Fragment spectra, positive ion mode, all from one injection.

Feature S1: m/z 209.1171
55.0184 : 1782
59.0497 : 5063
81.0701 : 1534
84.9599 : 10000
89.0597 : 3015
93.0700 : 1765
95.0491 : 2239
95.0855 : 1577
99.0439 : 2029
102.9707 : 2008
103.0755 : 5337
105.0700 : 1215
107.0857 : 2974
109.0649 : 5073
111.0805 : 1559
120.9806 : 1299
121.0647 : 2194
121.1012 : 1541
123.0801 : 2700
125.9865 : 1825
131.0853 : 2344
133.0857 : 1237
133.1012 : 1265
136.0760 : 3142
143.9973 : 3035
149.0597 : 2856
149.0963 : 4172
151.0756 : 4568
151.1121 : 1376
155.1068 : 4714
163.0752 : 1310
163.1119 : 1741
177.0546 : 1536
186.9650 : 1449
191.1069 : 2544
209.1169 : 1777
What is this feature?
Precursor loses H2O to 191.1069, CH2O2 to 163.1119, C2H6O to 163.0752, C2H4O2 to 149.0963. Low-mass fragments fit 151.1121 C10H15O+, 136.0760 C8H10NO+, 131.0853 C10H11+, 107.0857 C8H11+, 105.0700 C8H9+, 95.0855 C7H11+, 93.0700 C7H9+, 89.0597 C4H9O2+, 81.0701 C6H9+, 59.0497 C3H7O+, 55.0184 C3H3O+. Elutes at 1.4 min.

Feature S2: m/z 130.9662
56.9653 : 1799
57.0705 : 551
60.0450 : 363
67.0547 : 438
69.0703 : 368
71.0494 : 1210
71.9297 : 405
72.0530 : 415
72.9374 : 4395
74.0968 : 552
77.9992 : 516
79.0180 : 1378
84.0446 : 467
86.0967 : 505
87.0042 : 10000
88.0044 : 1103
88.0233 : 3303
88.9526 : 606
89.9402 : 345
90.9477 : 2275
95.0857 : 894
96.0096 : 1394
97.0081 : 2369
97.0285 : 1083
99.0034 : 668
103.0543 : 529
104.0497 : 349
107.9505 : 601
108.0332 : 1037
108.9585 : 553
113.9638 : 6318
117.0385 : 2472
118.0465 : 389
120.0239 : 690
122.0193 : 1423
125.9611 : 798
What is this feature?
Reads as iron adduct ion (FeC2H5NO2+). Confidence 0.97. Elutes at 1.2 min.

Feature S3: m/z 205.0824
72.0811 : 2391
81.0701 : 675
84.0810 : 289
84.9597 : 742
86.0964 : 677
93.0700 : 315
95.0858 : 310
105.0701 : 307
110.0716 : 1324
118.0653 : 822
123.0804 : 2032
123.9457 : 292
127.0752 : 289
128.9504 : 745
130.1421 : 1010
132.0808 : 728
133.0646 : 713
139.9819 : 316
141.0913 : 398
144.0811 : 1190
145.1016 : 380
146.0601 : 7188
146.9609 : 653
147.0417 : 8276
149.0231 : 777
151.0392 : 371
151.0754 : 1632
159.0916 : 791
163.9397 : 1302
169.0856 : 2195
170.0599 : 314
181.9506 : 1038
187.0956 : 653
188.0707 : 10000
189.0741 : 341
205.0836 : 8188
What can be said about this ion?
Tentative composition C10H14NaO3+. Much of the strong signal is not assigned to this ion. Elutes at 1.3 min.

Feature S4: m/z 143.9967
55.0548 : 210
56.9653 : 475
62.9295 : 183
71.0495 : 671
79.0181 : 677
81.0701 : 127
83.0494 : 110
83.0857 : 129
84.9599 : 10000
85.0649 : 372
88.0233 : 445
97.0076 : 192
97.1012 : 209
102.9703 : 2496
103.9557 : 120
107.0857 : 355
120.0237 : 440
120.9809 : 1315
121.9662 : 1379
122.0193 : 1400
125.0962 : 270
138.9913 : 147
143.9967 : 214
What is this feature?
Likely inorganic or metal-containing ion. Confidence 0.80. Elutes at 1.3 min.

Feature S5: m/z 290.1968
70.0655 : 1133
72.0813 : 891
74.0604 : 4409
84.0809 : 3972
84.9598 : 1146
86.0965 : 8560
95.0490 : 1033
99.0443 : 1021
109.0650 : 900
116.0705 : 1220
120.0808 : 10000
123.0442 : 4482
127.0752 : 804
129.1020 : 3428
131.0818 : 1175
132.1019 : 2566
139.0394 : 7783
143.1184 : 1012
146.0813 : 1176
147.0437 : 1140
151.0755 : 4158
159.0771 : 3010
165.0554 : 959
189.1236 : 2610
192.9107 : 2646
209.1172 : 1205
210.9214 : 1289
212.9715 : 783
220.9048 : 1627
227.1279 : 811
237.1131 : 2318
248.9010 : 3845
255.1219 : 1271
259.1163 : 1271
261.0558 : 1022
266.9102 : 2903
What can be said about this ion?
Low-mass fragments fit 146.0813 C6H12NO3+, 143.1184 C7H15N2O+, 116.0705 C5H10NO2+, 99.0443 C5H7O2+, 86.0965 C5H12N+, 84.0809 C5H10N+, 74.0604 C3H8NO+, 72.0813 C4H10N+, 70.0655 C4H8N+. Elutes at 1.2 min.

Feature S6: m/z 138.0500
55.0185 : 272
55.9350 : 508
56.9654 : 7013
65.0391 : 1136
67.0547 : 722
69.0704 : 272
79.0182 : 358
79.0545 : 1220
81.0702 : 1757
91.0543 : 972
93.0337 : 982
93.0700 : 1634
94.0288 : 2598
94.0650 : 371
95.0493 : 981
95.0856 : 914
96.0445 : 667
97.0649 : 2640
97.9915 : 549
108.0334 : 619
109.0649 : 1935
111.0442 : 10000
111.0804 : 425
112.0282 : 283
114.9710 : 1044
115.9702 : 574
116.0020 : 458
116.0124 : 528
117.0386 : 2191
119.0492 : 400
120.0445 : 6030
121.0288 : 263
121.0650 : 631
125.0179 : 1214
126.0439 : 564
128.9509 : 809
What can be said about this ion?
Low-mass fragments fit 93.0700 C7H9+, 91.0543 C7H7+, 79.0545 C6H7+, 67.0547 C5H7+, 65.0391 C5H5+. Elutes at 1.2 min.

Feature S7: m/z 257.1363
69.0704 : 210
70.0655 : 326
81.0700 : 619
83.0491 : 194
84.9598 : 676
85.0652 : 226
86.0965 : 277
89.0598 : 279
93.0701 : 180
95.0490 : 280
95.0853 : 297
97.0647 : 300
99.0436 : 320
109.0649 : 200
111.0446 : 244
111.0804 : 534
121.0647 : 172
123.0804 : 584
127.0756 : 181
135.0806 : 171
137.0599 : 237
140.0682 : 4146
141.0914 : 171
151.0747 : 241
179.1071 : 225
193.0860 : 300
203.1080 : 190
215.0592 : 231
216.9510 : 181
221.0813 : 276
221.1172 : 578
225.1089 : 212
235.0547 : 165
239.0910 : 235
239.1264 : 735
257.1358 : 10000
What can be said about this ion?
Precursor loses H2O to 239.1264. Low-mass fragments fit 95.0853 C7H11+, 89.0598 C4H9O2+, 86.0965 C5H12N+, 85.0652 C5H9O+, 81.0700 C6H9+, 70.0655 C4H8N+, 69.0704 C5H9+. Elutes at 1.3 min.

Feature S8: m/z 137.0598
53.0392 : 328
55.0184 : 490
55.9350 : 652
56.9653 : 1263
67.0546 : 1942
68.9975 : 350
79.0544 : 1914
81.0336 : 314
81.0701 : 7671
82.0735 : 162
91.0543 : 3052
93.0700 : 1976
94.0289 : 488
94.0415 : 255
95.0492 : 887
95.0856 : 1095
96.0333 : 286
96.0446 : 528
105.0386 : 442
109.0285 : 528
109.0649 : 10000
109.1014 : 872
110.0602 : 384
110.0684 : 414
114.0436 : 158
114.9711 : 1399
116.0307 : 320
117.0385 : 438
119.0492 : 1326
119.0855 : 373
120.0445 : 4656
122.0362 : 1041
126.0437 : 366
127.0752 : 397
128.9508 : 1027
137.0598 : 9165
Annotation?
Likely formula C8H8O2 ([M+H]+, ion C8H9O2+). Confidence 0.78. Elutes at 1.4 min.
Fragment ions: 55.0184: C3H3O+; 67.0546: C5H7+; 79.0544: C6H7+; 81.0701: C6H9+; 91.0543: C7H7+; 93.0700: C7H9+; 95.0492: C6H7O+; 109.0285: C6H5O2+; 109.0649: C7H9O+; 119.0492: C8H7O+; 122.0362: C7H6O2+•; 137.0598: precursor
Structure candidates for C8H8O2 [M+H]+, most likely first: 0.05 4-ethylcyclohexa-3,5-diene-1,2-dione, CCC1=CC(=O)C(=O)C=C1; 0.05 3-ethylcyclohexa-3,5-diene-1,2-dione, CCC1=CC=CC(=O)C1=O; 0.04 2,6-Dimethylbenzoquinone, CC1=CC(=O)C=C(C)C1=O; 0.86 something else

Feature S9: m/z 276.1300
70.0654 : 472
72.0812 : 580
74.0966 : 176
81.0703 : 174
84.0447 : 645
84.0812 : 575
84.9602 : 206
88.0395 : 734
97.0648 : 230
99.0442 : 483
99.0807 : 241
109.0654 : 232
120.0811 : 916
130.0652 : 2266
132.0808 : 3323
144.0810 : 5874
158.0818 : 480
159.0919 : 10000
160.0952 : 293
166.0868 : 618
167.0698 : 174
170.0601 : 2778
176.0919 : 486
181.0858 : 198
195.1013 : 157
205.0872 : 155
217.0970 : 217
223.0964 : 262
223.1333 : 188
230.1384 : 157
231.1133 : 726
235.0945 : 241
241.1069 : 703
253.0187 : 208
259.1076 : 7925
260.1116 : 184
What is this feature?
Low-mass fragments fit 132.0808 C9H10N+, 72.0812 C4H10N+. Elutes at 1.4 min.

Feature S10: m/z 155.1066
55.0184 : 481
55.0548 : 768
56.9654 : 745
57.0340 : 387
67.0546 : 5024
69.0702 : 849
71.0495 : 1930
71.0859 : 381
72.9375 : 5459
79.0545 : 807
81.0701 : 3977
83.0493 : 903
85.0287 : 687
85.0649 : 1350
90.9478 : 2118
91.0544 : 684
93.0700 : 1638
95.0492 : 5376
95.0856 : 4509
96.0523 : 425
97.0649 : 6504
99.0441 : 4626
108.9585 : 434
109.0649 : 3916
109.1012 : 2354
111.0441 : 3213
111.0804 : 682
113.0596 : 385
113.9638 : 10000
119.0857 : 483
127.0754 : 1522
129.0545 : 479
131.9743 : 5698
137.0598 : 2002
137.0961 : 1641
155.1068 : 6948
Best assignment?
Likely formula C9H14O2 ([M+H]+, ion C9H15O2+). Confidence 0.90. Elutes at 1.3 min.
Fragment ions: 55.0184: C3H3O+; 55.0548: C4H7+; 67.0546: C5H7+; 69.0702: C5H9+; 71.0495: C4H7O+; 79.0545: C6H7+; 81.0701: C6H9+; 83.0493: C5H7O+; 85.0287: C4H5O2+; 85.0649: C5H9O+; 91.0544: C7H7+; 93.0700: C7H9+; 95.0492: C6H7O+; 95.0856: C7H11+; 97.0649: C6H9O+; 99.0441: C5H7O2+; 109.0649: C7H9O+; 109.1012: C8H13+; 111.0441: C6H7O2+; 111.0804: C7H11O+; 119.0857: C9H11+; 127.0754: C7H11O2+; 137.0961: C9H13O+; 155.1068: precursor

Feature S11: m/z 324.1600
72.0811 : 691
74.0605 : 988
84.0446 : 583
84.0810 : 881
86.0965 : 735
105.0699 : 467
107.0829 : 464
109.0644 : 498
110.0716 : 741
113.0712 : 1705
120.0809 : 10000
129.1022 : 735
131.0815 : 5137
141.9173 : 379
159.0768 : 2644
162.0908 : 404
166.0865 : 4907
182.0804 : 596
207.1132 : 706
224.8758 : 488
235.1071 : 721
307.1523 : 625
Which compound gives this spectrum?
Low-mass fragments fit 131.0815 C5H11N2O2+, 120.0809 C8H10N+, 113.0712 C5H9N2O+, 86.0965 C5H12N+, 84.0810 C5H10N+, 84.0446 C4H6NO+, 74.0605 C3H8NO+, 72.0811 C4H10N+. Elutes at 1.4 min.

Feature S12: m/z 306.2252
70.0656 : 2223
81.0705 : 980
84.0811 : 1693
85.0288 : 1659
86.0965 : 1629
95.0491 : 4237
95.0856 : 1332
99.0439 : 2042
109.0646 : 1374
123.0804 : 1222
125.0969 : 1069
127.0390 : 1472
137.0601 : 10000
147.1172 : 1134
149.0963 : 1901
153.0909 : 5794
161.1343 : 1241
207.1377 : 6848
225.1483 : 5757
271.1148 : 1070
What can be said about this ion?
Low-mass fragments fit 147.1172 C11H15+, 95.0856 C7H11+, 86.0965 C5H12N+, 85.0288 C4H5O2+, 84.0811 C5H10N+, 81.0705 C6H9+, 70.0656 C4H8N+. Elutes at 1.3 min.

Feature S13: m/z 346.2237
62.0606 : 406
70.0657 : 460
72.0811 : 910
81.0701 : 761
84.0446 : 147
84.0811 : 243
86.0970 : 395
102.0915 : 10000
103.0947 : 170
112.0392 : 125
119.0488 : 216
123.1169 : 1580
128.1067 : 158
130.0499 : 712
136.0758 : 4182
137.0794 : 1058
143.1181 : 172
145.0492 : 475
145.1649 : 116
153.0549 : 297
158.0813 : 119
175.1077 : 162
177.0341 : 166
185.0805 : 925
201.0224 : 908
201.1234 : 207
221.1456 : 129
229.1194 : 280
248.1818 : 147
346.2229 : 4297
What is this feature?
Likely formula C17H31NO6 ([M+H]+, ion C17H32NO6+). This scan alone may not settle the call. Confidence 0.87. Elutes at 1.3 min.
Fragment ions: 62.0606: C2H8NO+; 70.0657: C4H8N+; 72.0811: C4H10N+; 81.0701: C6H9+; 102.0915: C5H12NO+; 123.1169: C9H15+; 130.0499: C5H8NO3+; 136.0758: C8H10NO+; 145.0492: C6H9O4+; 185.0805: C9H13O4+; 346.2229: precursor
Structure candidates for C17H31NO6 [M+H]+, most likely first: 0.13 CC1(C)CC(OC(=O)CCC(=O)OCCO)CC(C)(C)N1CCO (in silico); 0.04 CC1(C)CC(OCCOC(=O)CCC(=O)O)CC(C)(C)N1CCO (in silico); 0.83 something else

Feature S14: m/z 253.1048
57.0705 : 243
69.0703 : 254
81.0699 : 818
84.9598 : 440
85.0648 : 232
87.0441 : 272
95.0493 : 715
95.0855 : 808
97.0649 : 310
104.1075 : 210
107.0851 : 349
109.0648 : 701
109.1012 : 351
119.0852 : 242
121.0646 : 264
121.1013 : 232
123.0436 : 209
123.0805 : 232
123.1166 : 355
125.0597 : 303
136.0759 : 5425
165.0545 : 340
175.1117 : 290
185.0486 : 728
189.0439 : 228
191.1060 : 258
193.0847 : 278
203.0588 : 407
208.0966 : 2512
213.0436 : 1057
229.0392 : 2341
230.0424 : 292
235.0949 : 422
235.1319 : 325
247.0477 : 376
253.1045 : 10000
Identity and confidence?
Composition C11H18NaO5+; not identified further. This scan alone may not settle the call. Much of the strong signal is not assigned to this ion. Elutes at 1.4 min.

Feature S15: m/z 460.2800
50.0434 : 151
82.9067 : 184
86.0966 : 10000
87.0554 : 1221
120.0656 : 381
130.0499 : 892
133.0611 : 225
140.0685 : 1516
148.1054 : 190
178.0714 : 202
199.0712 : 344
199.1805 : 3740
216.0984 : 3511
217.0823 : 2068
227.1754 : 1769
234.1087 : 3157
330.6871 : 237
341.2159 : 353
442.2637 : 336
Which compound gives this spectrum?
Candidate ion formulas, none certain: C25H38N3O5+ 0.30. Low-mass fragments fit 130.0499 C5H8NO3+, 87.0554 C3H7N2O+, 86.0966 C5H12N+. Elutes at 1.3 min.

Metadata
Sample origin: Homo sapiens
MS platform: Q Exactive
Clinical group: healthy
Material: vagina
Method: C18 positive ESI, Q Exactive
Extract: ethanol-water (9:1)
Data set: Amerindians UrbanizationGradient
Keywords: feces, urine, skin, urban
Repository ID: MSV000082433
